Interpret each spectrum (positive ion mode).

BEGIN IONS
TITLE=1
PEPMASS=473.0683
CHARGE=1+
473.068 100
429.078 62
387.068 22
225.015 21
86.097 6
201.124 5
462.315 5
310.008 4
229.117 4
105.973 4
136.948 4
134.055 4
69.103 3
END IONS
Best ion formula, uncertain: C20H18NaO12+. This ion alone may not settle the call. Elutes at 4.8 min.
Peaks: 225.015: C11H6NaO4+; 387.068: C17H16NaO9+; 429.078: C19H18NaO10+; 473.068: C20H18NaO12+ (precursor)

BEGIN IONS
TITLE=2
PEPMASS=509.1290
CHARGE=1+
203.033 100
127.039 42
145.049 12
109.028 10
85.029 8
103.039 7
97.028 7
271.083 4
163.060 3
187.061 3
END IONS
Tentatively CC(O)(CC(=O)O)CC(=O)OCC1OC(Oc2c3ccoc3cc3oc(=O)ccc23)C(O)C(O)C1O or a related isomer (C23H24O13, [M+H]+). Elutes at 4.9 min.
Peaks: 85.029: C4H5O2+; 97.028: C5H5O2+; 103.039: C4H7O3+; 109.028: C6H5O2+; 127.039: C6H7O3+; 145.049: C6H9O4+; 203.033: C11H7O4+
Candidates for C23H24O13 [M+H]+, with the chance of each: CC(O)(CC(=O)O)CC(=O)OCC1OC(Oc2c3ccoc3cc3oc(=O)ccc23)C(O)C(O)C1O, p=68%; none of these, p=32%

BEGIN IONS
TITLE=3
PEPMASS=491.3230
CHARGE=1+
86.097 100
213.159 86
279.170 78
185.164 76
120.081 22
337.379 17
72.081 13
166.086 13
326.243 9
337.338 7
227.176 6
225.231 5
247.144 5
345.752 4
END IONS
Tentatively CC(C)CC(N)C(=O)NC(CC(C)C)C(=O)NC(C(=O)NC(Cc1ccccc1)C(=O)O)C(C)C or a related isomer (C26H42N4O5, [M+H]+). Likely class: Polypeptides. Elutes at 5.0 min.
Peaks: 72.081: C4H10N+; 86.097: C5H12N+; 120.081: C8H10N+; 166.086: C9H12NO2+; 185.164: C10H21N2O+; 213.159: C11H21N2O2+; 227.176: C12H23N2O2+; 247.144: C14H19N2O2+; 279.170: C15H23N2O3+; 326.243: C17H32N3O3+

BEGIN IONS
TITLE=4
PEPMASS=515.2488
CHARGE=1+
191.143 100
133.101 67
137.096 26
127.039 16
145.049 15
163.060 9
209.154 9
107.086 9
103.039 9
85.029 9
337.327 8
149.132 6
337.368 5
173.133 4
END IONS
Ion C25H39O11+, likely [M+H]+ of C25H38O11; structure open. Elutes at 5.0 min.
Peaks: 85.029: C4H5O2+; 103.039: C4H7O3+; 107.086: C8H11+; 127.039: C6H7O3+; 133.101: C10H13+; 137.096: C9H13O+; 145.049: C6H9O4+; 149.132: C11H17+; 163.060: C6H11O5+; 173.133: C13H17+; 191.143: C13H19O+; 209.154: C13H21O2+
Candidates for C25H38O11 [M+H]+, with the chance of each: CC1=CC(=O)CC(C)(C)C1C=CC(C)OC1OC(COC(=O)CC(C)(O)CC(=O)O)C(O)C(O)C1O (in silico), p=9%; CC1=CC(=O)CC(C)(C)C1C=CC(C)OC1OC(CO)C(O)C(OC(=O)CC(C)(O)CC(=O)O)C1O (in silico), p=7%; none of these, p=84%

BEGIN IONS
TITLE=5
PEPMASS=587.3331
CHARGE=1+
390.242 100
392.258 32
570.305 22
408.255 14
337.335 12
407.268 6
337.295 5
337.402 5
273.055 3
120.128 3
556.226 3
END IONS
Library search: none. Tentative formulas, best first: C32H47N2O8+, score 0.80. The first would be C32H43NO8 as [M+NH4]+. Under C32H47N2O8+: fragment formulas: 570.305 C32H44NO8+, 408.255 C26H34NO3+, 407.268 C26H35N2O2+, 392.258 C26H34NO2+, 390.242 C26H32NO2+. Elutes at 5.2 min.

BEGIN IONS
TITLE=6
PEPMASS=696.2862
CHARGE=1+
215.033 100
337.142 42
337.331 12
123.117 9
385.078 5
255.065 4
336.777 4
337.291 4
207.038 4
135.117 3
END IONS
Best ion formula, uncertain: C33H46NO15+. This scan alone may not settle the call. Elutes at 5.2 min.
Peaks: 123.117: C9H15+; 215.033: C12H7O4+; 255.065: C15H11O4+; 337.142: C21H21O4+

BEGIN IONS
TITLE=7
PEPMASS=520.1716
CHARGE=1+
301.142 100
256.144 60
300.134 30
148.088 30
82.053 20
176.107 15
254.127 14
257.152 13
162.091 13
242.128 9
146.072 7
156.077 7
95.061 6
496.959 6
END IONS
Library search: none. Tentative formulas, best first: C27H26N3O8+, score 0.14. Small ions: 156.077 C6H10N3O2+, 95.061 C5H7N2+. Elutes at 5.2 min.

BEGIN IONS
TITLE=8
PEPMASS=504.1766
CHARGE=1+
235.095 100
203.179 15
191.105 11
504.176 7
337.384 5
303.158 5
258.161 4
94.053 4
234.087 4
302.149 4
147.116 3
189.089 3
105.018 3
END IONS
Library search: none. Tentative formulas, best first: C27H26N3O7+, score 0.35. Elutes at 5.2 min.

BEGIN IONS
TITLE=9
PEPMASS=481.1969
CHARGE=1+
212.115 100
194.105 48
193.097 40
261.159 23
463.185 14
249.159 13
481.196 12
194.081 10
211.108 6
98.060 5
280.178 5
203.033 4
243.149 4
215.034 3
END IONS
Ion C26H29N2O7+, likely [M+H]+ of C26H28N2O7; structure open. This scan alone may not settle the call. Elutes at 5.3 min.
Peaks: 98.060: C5H8NO+; 193.097: C10H13N2O2+; 194.081: C10H12NO3+; 194.105: C10H14N2O2+•; 203.033: C11H7O4+; 211.108: C10H15N2O3+; 212.115: C10H16N2O3+•; 243.149: C15H19N2O+; 249.159: C14H21N2O2+; 261.159: C15H21N2O2+; 463.185: C26H27N2O6+; 481.196: C26H29N2O7+ (precursor)

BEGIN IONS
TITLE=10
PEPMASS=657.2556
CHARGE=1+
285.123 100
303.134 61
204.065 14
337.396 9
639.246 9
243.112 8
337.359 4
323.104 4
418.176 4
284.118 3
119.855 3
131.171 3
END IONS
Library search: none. Tentative formulas, best first: C35H37N4O9+, score 0.28. Elutes at 5.3 min.

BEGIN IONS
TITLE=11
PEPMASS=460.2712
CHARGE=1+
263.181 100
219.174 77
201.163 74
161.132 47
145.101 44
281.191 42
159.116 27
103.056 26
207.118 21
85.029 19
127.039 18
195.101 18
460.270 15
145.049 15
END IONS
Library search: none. No formula scored well. Small ions: 161.132 C12H17+, 159.116 C12H15+, 145.101 C11H13+, 127.039 C6H7O3+, 85.029 C4H5O2+. Elutes at 5.4 min.

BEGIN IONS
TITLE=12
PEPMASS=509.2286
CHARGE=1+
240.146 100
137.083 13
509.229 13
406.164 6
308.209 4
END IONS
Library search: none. Tentative formulas, best first: C28H33N2O7+, score 0.23. Elutes at 5.5 min.

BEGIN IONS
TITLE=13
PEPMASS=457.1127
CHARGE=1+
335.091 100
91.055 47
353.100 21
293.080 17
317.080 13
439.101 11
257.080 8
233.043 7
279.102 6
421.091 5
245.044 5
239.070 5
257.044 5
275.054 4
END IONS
Best ion formula, uncertain: C23H21O10+. Elutes at 5.6 min.
Peaks: 91.055: C7H7+; 239.070: C15H11O3+; 245.044: C13H9O5+; 257.044: C14H9O5+; 257.080: C15H13O4+; 279.102: C18H15O3+; 293.080: C18H13O4+; 317.080: C20H13O4+; 335.091: C20H15O5+; 353.100: C20H17O6+; 421.091: C23H17O8+; 439.101: C23H19O9+

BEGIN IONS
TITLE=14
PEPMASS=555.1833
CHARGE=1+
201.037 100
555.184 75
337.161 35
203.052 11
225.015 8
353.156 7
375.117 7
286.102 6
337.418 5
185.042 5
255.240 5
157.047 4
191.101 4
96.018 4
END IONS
Ion C27H32NaO11+, likely [M+Na]+ of C27H32O11; structure open. This scan alone may not settle the call. Elutes at 5.7 min.
Peaks: 157.047: C5H10NaO4+; 185.042: C6H10NaO5+; 201.037: C6H10NaO6+; 203.052: C6H12NaO6+; 225.015: C11H6NaO4+; 337.161: C16H26NaO6+; 353.156: C16H26NaO7+; 555.184: C27H32NaO11+ (precursor)

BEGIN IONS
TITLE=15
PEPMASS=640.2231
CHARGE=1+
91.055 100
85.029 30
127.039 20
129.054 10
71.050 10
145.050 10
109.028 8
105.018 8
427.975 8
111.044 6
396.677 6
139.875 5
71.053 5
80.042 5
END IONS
Ion C29H38NO15+, likely [M+NH4]+ of C29H34O15; structure open. This scan alone may not settle the call. Elutes at 5.7 min.
Peaks: 71.050: C4H7O+; 85.029: C4H5O2+; 91.055: C7H7+; 105.018: C3H5O4+; 109.028: C6H5O2+; 111.044: C6H7O2+; 127.039: C6H7O3+; 129.054: C6H9O3+; 145.050: C6H9O4+
Candidates for C29H34O15 [M+NH4]+, with the chance of each: O=C(O)CC(=O)OCC1OC(OCCc2ccccc2)C(OC2OCC(O)(COC(=O)c3ccc(O)cc3)C2O)C(O)C1O (in silico), p=11%; none of these, p=89%

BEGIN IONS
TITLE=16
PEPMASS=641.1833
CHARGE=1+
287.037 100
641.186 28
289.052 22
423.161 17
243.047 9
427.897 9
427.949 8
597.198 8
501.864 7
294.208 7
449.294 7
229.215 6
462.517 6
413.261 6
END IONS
Ion C30H34NaO14+, likely [M+Na]+ of C30H34O14; structure open. This ion alone may not settle the call. Elutes at 5.8 min.
Peaks: 243.047: C8H12NaO7+; 287.037: C9H12NaO9+; 289.052: C9H14NaO9+; 423.161: C19H28NaO9+; 641.186: C30H34NaO14+ (precursor)

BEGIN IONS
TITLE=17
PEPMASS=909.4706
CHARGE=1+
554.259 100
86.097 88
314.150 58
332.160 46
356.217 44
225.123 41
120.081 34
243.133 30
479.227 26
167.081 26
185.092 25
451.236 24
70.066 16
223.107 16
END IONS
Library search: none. No formula scored well. Small ions: 120.081 C8H10N+, 86.097 C5H12N+, 70.066 C4H8N+. Elutes at 6.1 min.

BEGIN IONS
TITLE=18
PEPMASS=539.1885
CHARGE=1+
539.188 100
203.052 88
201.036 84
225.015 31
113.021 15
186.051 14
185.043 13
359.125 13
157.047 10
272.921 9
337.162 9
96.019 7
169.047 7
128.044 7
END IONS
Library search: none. No formula scored well. Mass differences fit C6H12O6 to 359.125. Small ions: 96.019 C3H2N3O+. Elutes at 6.4 min.

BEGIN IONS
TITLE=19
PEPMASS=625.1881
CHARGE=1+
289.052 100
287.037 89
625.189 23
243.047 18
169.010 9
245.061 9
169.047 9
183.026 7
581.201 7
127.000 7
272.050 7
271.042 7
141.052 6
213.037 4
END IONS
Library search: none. Tentative formulas, best first: C30H34NaO13+, score 0.35. Elutes at 6.7 min.

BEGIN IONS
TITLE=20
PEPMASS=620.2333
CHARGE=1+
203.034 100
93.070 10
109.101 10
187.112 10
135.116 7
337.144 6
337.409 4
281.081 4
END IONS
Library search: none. Tentative formulas, best first: C30H38NO13+, score 0.76. The first would be C30H34O13 as [M+NH4]+. Under C30H38NO13+: fragments: 337.144 C21H21O4+, 281.081 C17H13O4+, 203.034 C11H7O4+, 187.112 C13H15O+, 135.116 C10H15+, 109.101 C8H13+, 93.070 C7H9+. Elutes at 6.7 min.

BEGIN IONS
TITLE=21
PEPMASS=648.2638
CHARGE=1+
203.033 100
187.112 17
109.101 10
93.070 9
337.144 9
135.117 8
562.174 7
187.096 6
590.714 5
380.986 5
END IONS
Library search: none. Tentative formulas, best first: C32H42NO13+, score 0.34. Small ions: 135.117 C10H15+, 109.101 C8H13+, 93.070 C7H9+. Elutes at 6.7 min.

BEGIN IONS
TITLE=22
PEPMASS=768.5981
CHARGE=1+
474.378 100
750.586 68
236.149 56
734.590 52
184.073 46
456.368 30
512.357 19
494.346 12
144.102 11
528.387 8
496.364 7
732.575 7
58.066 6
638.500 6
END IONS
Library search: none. No formula scored well. Mass differences fit H2O to 750.586. Small ions: 144.102 C7H14NO2+. Elutes at 7.8 min.

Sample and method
Organism: Ficus carica
Instrument: Orbitrap Fusion
Material: stem
Setting: botanical garden, adult live plants
Title: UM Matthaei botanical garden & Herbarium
Keywords: Plant peptides
MassIVE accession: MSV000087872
